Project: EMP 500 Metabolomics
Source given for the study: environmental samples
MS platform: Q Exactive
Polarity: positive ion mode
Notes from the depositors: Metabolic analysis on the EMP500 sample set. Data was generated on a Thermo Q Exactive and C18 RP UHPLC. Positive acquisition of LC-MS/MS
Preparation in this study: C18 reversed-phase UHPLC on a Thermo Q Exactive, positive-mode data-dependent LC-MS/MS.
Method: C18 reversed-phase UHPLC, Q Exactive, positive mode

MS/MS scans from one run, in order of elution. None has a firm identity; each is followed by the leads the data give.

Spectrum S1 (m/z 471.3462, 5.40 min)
{73.029|281 "C3H5O2+" / 81.070|186 "C6H9+" / 89.060|216 / 95.086|309 "C7H11+" / 107.086|234 "C8H11+" / 121.101|224 "C9H13+" / 125.097|188 "C8H13O+" / 127.076|185 "C7H11O2+" / 147.117|293 "C11H15+" / 161.133|477 "C12H17+" / 189.112|351 "C9H17O4+" / 191.180|372 "C14H23+" / 411.325|397 "C28H43O2+ loss of C2H4O2" / 471.347|999 "precursor"}
Result: C30H47O4+; most likely C30H46O4 as [M+H]+. No structure assigned. Class: Prenol lipids. Confidence 0.82.

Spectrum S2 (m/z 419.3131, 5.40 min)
{57.070|46 "C4H9+" / 69.070|16 "C5H9+" / 71.086|60 "C5H11+" / 80.948|14 / 81.070|25 "C6H9+" / 89.060|17 / 95.085|24 "C7H11+" / 97.101|15 "C7H13+" / 109.101|18 "C8H13+" / 125.096|16 "C8H13O+" / 136.872|14 / 149.095|16 "C8H14NaO+" / 401.302|191 "C24H42NaO3+ loss of H2O" / 419.313|999 "precursor"}
Result: Ion formula probably C24H44NaO4+. Confidence 0.62.

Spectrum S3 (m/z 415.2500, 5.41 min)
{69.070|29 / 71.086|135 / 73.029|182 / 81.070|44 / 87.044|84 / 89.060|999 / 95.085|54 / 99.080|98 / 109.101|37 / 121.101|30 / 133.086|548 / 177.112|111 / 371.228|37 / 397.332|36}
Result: Ranked ion formulas (unconfirmed): C22H39O5S+, score 0.71. Under C22H39O5S+: fragments: 99.080 C6H11O+, 95.085 C7H11+, 87.044 C4H7O2+, 81.070 C6H9+, 73.029 C3H5O2+, 71.086 C5H11+.

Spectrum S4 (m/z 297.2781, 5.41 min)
{57.070|304 "C4H9+" / 69.070|445 "C5H9+" / 71.086|253 "C5H11+" / 81.070|433 "C6H9+" / 83.086|363 "C6H11+" / 87.044|999 "C4H7O2+" / 95.085|391 "C7H11+" / 97.101|348 "C7H13+" / 107.085|222 "C8H11+" / 109.101|287 "C8H13+" / 121.101|391 "C9H13+" / 135.117|388 "C10H15+" / 149.133|235 "C11H17+" / 247.242|320 "C18H31+ loss of CH6O2"}
Result: Tentatively the lipid FA 18:1 methyl ester (C19H36O2, [M+H]+). Confidence 0.50.

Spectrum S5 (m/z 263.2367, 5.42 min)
{57.070|169 "C4H9+" / 58.066|146 / 67.055|344 "C5H7+" / 81.070|615 "C6H9+" / 87.044|999 / 95.085|789 "C7H11+" / 105.070|145 "C8H9+" / 107.086|353 "C8H11+" / 109.101|372 "C8H13+" / 121.101|287 "C9H13+" / 123.117|250 "C9H15+" / 133.101|294 "C10H13+" / 245.226|357 "C18H29+ loss of H2O" / 263.237|761 "precursor"}
Result: The ion is C18H31O+. Class: Fatty Acyls. Confidence 1.00.

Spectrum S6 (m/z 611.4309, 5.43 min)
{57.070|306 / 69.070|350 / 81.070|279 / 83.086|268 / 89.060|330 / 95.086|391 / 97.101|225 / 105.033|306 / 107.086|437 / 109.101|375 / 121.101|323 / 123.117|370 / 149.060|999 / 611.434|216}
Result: Low-mass fragments fit 123.117 C9H15+, 121.101 C9H13+, 109.101 C8H13+, 107.086 C8H11+, 97.101 C7H13+, 95.086 C7H11+, 89.060 C4H9O2+, 83.086 C6H11+, 81.070 C6H9+, 69.070 C5H9+, 57.070 C4H9+.

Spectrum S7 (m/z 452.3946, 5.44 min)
{57.070|257 "C4H9+" / 59.050|66 "C3H7O+" / 71.086|291 "C5H11+" / 73.065|37 / 85.101|185 "C6H13+" / 89.060|999 / 97.101|48 "C7H13+" / 103.075|87 "C5H11O2+" / 133.086|529 / 151.097|48 "C6H15O4+" / 177.112|95 / 239.149|170 "C10H23O6+" / 253.164|44 "C11H25O6+" / 435.369|152 "C24H51O6+ loss of NH3"}
Result: Tentatively CCCCCCCCCCCCCCOCCOCCOCCOCCOCCO or a related isomer (C24H50O6, [M+NH4]+). Class: Organooxygen compounds. Confidence 0.55.
Possible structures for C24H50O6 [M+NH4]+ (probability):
CCCCCCCCCCCCCCOCCOCCOCCOCCOCCO (0.55)
something else (0.45)

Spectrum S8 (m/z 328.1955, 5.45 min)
{73.029|460 "C3H5O2+" / 81.070|30 / 87.044|37 / 89.060|999 "C4H9O2+" / 90.063|27 / 97.101|27 / 109.101|22 / 133.086|539 "C6H13O3+" / 134.089|32 / 177.112|147 "C8H17O4+" / 195.122|32 / 205.107|29 / 283.175|333 "C12H27O7+ loss of CH3NO" / 311.170|38}
Result: Likely O=COCCOCCOCCOCCOCCOCCO (C13H26O8, [M+NH4]+). Class: Carboxylic acids and derivatives. Confidence 0.75.
Possible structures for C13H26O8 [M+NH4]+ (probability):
O=COCCOCCOCCOCCOCCOCCO (0.75)
something else (0.25)

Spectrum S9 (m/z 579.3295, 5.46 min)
{145.005|74 "C5H6O3P+" / 152.995|190 "C3H6O5P+" / 162.979|191 "C4H4O5P+" / 180.990|948 "C4H6O6P+" / 191.010|68 "C6H8O5P+" / 216.990|107 "C7H6O6P+" / 219.005|178 "C7H8O6P+" / 235.000|558 "C7H8O7P+" / 237.052|146 "C8H14O6P+" / 244.984|212 "C8H6O7P+" / 262.995|999 "C8H8O8P+" / 319.057|184 / 375.120|76 / 449.193|75 "C20H34O9P+"}
Result: Ion formula probably C28H52O10P+. Confidence 0.67.

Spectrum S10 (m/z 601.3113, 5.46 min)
{177.029|109 "C4H11NaO4P+" / 179.068|416 "C8H12NaO3+" / 213.029|106 "C7H11NaO4P+" / 259.034|478 "C8H13NaO6P+" / 287.102|40 "C11H21NaO5P+" / 315.096|691 "C12H21NaO6P+" / 316.100|37 / 369.107|46 "C15H23NaO7P+" / 443.180|75 "C19H33NaO8P+" / 471.175|66 "C20H33NaO9P+" / 499.243|188 "C23H41NaO8P+" / 527.238|159 "C24H41NaO9P+ loss of C4H10O" / 545.248|103 "C24H43NaO10P+ loss of C4H8" / 601.312|999 "precursor"}
Result: C28H51NaO10P+; most likely C28H51O10P as [M+Na]+. No structure assigned. Confidence 0.83.

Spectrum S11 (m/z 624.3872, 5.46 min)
{152.995|118 "C3H6O5P+" / 162.979|133 "C4H4O5P+" / 180.990|873 "C4H6O6P+" / 216.990|73 "C7H6O6P+" / 219.006|134 "C7H8O6P+" / 235.000|421 "C7H8O7P+" / 237.052|157 "C8H14O6P+" / 244.984|180 "C8H6O7P+" / 262.995|999 "C8H8O8P+" / 293.115|95 "C12H22O6P+" / 319.058|190 "C12H16O8P+" / 375.120|125 / 393.130|76 / 449.194|223}
Result: Ion formula probably C30H59NO10P+. Confidence 0.67.

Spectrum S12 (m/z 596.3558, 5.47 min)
{89.060|35 / 152.995|119 "C3H6O5P+" / 162.979|126 "C4H4O5P+" / 180.990|999 "C4H6O6P+" / 219.006|124 "C7H8O6P+" / 235.001|381 "C7H8O7P+" / 237.053|152 "C8H14O6P+" / 244.985|117 "C8H6O7P+" / 262.995|851 "C8H8O8P+" / 293.116|104 "C12H22O6P+" / 319.057|226 "C12H16O8P+" / 375.123|103 / 393.132|71 / 449.196|191}
Result: C28H55NO10P+; most likely C28H51O10P as [M+NH4]+. No structure assigned. Confidence 0.78.
Possible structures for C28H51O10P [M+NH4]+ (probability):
CCCCOC(=O)CC(C(=O)OCCCC)P(=O)(OCCCC)C(CC(=O)OCCCC)C(=O)OCCCC (in silico) (0.16)
something else (0.84)

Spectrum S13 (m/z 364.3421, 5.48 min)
{57.070|282 "C4H9+" / 59.050|47 "C3H7O+" / 71.086|296 "C5H11+" / 73.029|76 "C3H5O2+" / 83.086|23 / 85.101|184 "C6H13+" / 89.060|999 / 97.101|22 / 103.075|75 "C5H11O2+" / 107.070|64 "C4H11O3+" / 133.086|274 / 151.097|607 "C6H15O4+" / 203.053|43 / 347.317|117}
Result: [M+NH4]+ of C20H42O4; probably 2-[2-(2-tetradecoxyethoxy)ethoxy]ethanol, CCCCCCCCCCCCCCOCCOCCOCCO or a near isomer. Confidence 0.70.
Possible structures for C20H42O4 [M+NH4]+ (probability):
2-[2-(2-tetradecoxyethoxy)ethoxy]ethanol, CCCCCCCCCCCCCCOCCOCCOCCO (0.70)
something else (0.30)

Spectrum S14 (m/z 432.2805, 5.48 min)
{80.948|29 / 87.044|58 "C4H7O2+" / 89.060|999 "C4H9O2+" / 133.086|616 "C6H13O3+" / 177.112|140 "C8H17O4+" / 221.138|27 / 415.254|129 "C18H39O10+ loss of NH3"}
Result: Likely Nonaethylene glycol, OCCOCCOCCOCCOCCOCCOCCOCCOCCO (C18H38O10, [M+NH4]+). Class: Organooxygen compounds. Confidence 0.88.
Possible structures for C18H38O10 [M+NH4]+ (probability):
Nonaethylene glycol, OCCOCCOCCOCCOCCOCCOCCOCCOCCO (0.88)
something else (0.12)

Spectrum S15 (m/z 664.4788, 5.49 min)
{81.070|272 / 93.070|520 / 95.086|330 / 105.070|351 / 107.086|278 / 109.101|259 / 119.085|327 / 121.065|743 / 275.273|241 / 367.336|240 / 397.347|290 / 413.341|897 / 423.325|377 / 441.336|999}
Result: Ranked ion formulas (unconfirmed): C38H66NO8+, score 0.59. If right, neutral C38H65NO8, [M+H]+. Under C38H66NO8+: main product ions: 441.336 C29H45O3+, 413.341 C28H45O2+, 397.347 C28H45O+, 367.336 C27H43+, 275.273 C20H35+, 121.065 C8H9O+, 119.085 C9H11+, 109.101 C8H13+, 107.086 C8H11+, 105.070 C8H9+, 95.086 C7H11+, 93.070 C7H9+, 81.070 C6H9+.

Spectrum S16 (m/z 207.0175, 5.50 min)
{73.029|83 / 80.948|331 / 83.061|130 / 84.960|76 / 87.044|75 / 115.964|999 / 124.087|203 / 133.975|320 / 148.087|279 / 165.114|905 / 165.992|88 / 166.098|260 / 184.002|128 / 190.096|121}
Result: Low-mass fragments fit 87.044 C4H7O2+, 83.061 C4H7N2+, 73.029 C3H5O2+.

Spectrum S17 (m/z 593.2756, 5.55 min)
{59.050|21 "C3H7O+" / 71.086|22 "C5H11+" / 73.029|32 "C3H5O2+" / 80.948|29 / 89.060|74 / 109.101|21 "C8H13+" / 125.096|29 "C8H13O+" / 133.086|32 / 460.224|60 / 461.234|77 "C30H29N4O+" / 505.222|27 "C31H29N4O3+ loss of C4H8O2" / 533.254|197 "C33H33N4O3+ loss of C2H4O2" / 534.258|32 / 593.276|999 "precursor"}
Result: Ion formula probably C35H37N4O5+. Confidence 0.59.

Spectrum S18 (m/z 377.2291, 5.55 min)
{57.070|999 "C4H9+" / 71.086|86 "C5H11+" / 73.029|83 "C3H5O2+" / 80.948|48 / 85.101|25 / 89.060|109 / 100.076|122 / 117.055|140 "C5H9O3+" / 133.086|26 / 151.096|23 / 156.138|806 / 179.092|53 "C7H15O5+" / 195.123|30 / 337.104|73}
Result: Ion formula probably C20H34NaO5+. This ion alone may not settle the call. Confidence 0.64.

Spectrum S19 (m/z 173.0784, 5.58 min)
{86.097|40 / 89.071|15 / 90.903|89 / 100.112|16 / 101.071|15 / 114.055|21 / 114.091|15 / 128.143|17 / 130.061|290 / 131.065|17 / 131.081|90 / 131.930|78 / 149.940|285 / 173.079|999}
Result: Low-mass fragments fit 131.081 C5H11N2O2+, 114.055 C5H8NO2+, 101.071 C4H9N2O+.

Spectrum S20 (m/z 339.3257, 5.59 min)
{57.070|923 "C4H9+" / 69.070|616 "C5H9+" / 71.086|999 "C5H11+" / 73.029|373 "C3H5O2+" / 81.070|612 "C6H9+" / 83.086|693 "C6H11+" / 85.101|598 "C6H13+" / 95.086|666 "C7H11+" / 97.101|674 "C7H13+" / 107.086|378 "C8H11+" / 109.101|395 "C8H13+" / 121.101|527 "C9H13+" / 135.117|413 "C10H15+" / 149.133|371 "C11H17+"}
Result: Tentatively 8-hydroxydocosanoic acid, CCCCCCCCCCCCCCC(O)CCCCCCC(=O)O or a related isomer (C22H44O3, [M+H-H2O]+). Confidence 0.51.

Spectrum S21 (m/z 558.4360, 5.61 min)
{71.049|104 "C4H7O+" / 85.065|130 "C5H9O+" / 95.085|111 "C7H11+" / 99.044|108 "C5H7O2+" / 109.101|616 "C8H13+" / 123.081|160 "C8H11O+" / 127.076|88 "C7H11O2+" / 127.112|646 "C8H15O+" / 133.101|122 "C10H13+" / 151.112|234 "C10H15O+" / 173.132|93 "C13H17+" / 191.143|187 "C13H19O+" / 209.154|767 "C13H21O2+" / 227.164|999 "C13H23O3+"}
Result: Ion formula probably C31H60NO7+. The call may need more than this one scan. Confidence 0.56.

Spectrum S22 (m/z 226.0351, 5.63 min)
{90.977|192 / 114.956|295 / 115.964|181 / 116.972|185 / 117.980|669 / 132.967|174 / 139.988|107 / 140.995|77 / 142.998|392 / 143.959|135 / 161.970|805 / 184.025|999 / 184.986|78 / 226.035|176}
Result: Reads as inorganic or metal-containing ion. This scan alone may not settle the call. Confidence 0.78.

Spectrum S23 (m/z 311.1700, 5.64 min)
{57.070|80 "C4H9+" / 71.086|75 "C5H11+" / 73.029|476 "C3H5O2+" / 81.070|32 / 85.101|36 / 89.060|483 "C4H9O2+" / 107.086|34 / 109.101|30 / 125.096|28 / 133.086|258 "C6H13O3+" / 177.112|42 "C8H17O4+" / 239.149|76 "C10H23O6+ loss of C3H4O2" / 270.279|999 / 283.176|28}
Result: Ion formula probably C13H27O8+. Confidence 0.90.

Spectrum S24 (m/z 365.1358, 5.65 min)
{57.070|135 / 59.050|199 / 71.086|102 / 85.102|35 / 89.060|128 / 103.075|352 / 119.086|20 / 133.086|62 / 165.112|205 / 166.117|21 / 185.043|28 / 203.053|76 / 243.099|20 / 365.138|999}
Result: Low-mass fragments fit 165.112 C7H17O4+, 133.086 C6H13O3+, 119.086 C9H11+, 103.075 C5H11O2+, 89.060 C4H9O2+, 85.102 C6H13+, 71.086 C5H11+, 59.050 C3H7O+, 57.070 C4H9+.

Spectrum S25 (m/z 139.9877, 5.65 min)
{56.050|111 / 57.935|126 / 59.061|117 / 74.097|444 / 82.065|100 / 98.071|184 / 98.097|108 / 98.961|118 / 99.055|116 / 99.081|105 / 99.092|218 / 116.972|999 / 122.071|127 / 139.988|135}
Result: Probably not a sample metabolite as such: nickel adduct ion, NiC4H6N2+. Confidence 0.60.

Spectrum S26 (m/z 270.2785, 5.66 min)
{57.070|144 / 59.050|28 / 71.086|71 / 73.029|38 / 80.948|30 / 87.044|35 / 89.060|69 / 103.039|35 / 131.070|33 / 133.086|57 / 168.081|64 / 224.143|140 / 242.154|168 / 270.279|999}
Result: Ion formula probably C17H36NO+. This scan alone may not settle the call.

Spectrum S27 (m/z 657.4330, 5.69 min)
{57.070|98 "C4H9+" / 67.055|63 "C5H7+" / 71.086|55 "C5H11+" / 73.029|104 "C3H5O2+" / 81.070|196 "C6H9+" / 95.086|282 "C7H11+" / 107.086|99 "C8H11+" / 109.101|115 "C8H13+" / 133.101|60 "C10H13+" / 137.133|277 "C10H17+" / 211.094|125 "C9H16NaO4+" / 451.317|104 "C28H44NaO3+" / 469.328|198 "C28H46NaO4+" / 657.435|999 "precursor"}
Result: Ion formula probably C37H62NaO8+. Confidence 0.58.

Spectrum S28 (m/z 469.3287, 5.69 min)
{69.070|210 "C5H9+" / 81.070|403 "C6H9+" / 89.060|346 / 95.086|553 "C7H11+" / 109.101|280 "C8H13+" / 121.101|189 "C9H13+" / 123.117|242 "C9H15+" / 133.086|207 / 135.117|217 "C10H15+" / 137.133|249 "C10H17+" / 155.107|999 "C9H15O2+" / 173.117|231 "C9H17O3+" / 407.329|667 / 469.329|331 "precursor"}
Result: Ion formula probably C30H45O4+. This ion alone may not settle the call. Confidence 0.51.

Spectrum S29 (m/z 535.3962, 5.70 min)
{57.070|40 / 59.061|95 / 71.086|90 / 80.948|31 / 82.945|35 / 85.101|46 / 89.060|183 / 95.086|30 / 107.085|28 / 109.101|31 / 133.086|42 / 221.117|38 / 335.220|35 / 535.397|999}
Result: Low-mass fragments fit 133.086 C6H13O3+, 109.101 C8H13+, 107.085 C8H11+, 95.086 C7H11+, 89.060 C4H9O2+, 85.101 C6H13+, 71.086 C5H11+, 59.061 C2H7N2+, 57.070 C4H9+.
